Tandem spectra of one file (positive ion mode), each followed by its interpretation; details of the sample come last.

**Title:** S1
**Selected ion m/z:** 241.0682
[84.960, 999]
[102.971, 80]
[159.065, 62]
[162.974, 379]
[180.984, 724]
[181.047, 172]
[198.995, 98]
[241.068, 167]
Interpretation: Likely inorganic or metal-containing ion. Observed at 66 s.

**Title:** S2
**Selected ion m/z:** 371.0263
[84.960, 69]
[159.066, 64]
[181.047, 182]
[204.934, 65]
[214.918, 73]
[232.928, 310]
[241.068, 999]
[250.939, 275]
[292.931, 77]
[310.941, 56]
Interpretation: Likely inorganic or metal-containing ion. Observed at 68 s.

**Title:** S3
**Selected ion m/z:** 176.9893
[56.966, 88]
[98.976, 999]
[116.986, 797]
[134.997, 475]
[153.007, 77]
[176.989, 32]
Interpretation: Likely inorganic or metal-containing ion. Observed at 68 s.

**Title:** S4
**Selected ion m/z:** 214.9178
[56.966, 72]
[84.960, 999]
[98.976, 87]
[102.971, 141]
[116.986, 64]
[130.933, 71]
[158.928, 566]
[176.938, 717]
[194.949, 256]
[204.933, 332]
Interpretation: Likely inorganic or metal-containing ion. Observed at 70 s.

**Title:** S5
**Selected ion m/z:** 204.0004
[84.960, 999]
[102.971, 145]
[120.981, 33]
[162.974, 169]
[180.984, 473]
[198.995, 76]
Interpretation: Likely inorganic or metal-containing ion. Observed at 83 s.

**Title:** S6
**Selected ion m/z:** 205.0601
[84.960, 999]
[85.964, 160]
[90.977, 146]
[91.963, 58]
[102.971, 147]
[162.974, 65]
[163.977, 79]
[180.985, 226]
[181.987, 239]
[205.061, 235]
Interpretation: The ion is C6H15NaO4P+. This ion alone may not settle the call. Some main peaks are unassigned, so the spectrum may be mixed. Observed at 87 s.

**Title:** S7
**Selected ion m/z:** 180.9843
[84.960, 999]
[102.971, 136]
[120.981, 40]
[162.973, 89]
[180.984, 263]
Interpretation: Likely inorganic or metal-containing ion. Observed at 89 s.

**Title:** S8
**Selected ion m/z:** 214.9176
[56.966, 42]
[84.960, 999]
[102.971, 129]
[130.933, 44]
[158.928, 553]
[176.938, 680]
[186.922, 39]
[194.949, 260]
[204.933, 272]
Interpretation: Likely inorganic or metal-containing ion. Observed at 90 s.

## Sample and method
MS platform: LTQ Orbitrap
Preparation in this study: Pure compounds in plates analysed by LC-MS/MS on an LTQ Orbitrap.
Run type: standard
Method: LTQ Orbitrap, LC-MS/MS
Material: pure plant-derived natural compounds
Title: MSMS-Chooser-[PF076-STDS-01]
Keywords: Natural Products, Pure Compounds, Plant isolated compounds
